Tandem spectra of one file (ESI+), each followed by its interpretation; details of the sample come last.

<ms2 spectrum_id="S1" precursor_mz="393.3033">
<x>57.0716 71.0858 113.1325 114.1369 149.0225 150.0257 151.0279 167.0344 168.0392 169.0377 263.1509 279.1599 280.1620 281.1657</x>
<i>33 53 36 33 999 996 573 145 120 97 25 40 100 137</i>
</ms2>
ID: Small ions: 168.0392 C6H6N3O3+, 71.0858 C5H11+. No confident formula. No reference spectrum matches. RT = 303 s

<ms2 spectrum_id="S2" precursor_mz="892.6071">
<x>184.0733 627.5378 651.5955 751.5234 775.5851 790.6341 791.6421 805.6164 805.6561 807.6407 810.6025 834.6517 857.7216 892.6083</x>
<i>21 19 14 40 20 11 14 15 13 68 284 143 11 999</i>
<annotation>"" "C41H71O4+" "" "" "" "" "" "" "" "" "" "" "" "C48H88NNaO10P+ precursor"</annotation>
</ms2>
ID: Tentatively the lipid PS 42:3 (C48H88NO10P, [M+Na]+). Another ion of the same compound would help confirm this. RT = 440 s

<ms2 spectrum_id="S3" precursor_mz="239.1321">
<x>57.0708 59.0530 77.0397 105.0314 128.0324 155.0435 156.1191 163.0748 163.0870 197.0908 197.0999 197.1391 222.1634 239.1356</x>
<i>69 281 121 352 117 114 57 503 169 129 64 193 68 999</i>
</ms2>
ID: Small ions: 77.0397 C6H5+, 57.0708 C4H9+. No confident formula. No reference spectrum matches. RT = 481 s

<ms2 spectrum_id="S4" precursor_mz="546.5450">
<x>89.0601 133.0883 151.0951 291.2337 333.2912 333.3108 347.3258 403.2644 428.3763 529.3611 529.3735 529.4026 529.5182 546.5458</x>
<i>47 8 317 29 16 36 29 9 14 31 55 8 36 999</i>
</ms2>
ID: Mass differences fit NH3 to 529.5182. Small ions: 89.0601 C4H9O2+. No confident formula. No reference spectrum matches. RT = 481 s

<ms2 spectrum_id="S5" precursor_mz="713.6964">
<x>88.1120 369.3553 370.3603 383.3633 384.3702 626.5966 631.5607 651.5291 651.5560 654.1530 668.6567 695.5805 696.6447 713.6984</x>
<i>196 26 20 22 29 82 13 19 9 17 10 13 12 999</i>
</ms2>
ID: Formula candidates: C47H89N2O2+ (score 0.60, explains 58%). If C47H89N2O2+: assigned ions: 383.3633 C23H47N2O2+, 88.1120 C5H14N+. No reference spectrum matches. RT = 521 s

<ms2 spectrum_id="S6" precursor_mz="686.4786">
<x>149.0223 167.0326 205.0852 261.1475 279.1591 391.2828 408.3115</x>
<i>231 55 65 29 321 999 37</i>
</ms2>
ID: Formula candidates: C37H69NO8P+ (score 0.63, explains 100%). If right, neutral C37H68NO8P, [M+H]+. If C37H69NO8P+: assigned ions: 391.2828 C24H39O4+, 279.1591 C16H23O4+, 205.0852 C12H13O3+, 167.0326 C8H7O4+, 149.0223 C8H5O3+. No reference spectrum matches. RT = 716 s

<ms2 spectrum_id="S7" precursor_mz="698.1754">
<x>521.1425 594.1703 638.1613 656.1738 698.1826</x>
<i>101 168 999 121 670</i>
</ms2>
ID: Formula candidates: C33H32NO16+ (score 0.08, explains 100%). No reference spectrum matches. RT = 742 s

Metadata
Source: Mus musculus
Strain: C57BL/6
Time: 24 weeks of age
Treatment: control diet
Material: plasma
Study: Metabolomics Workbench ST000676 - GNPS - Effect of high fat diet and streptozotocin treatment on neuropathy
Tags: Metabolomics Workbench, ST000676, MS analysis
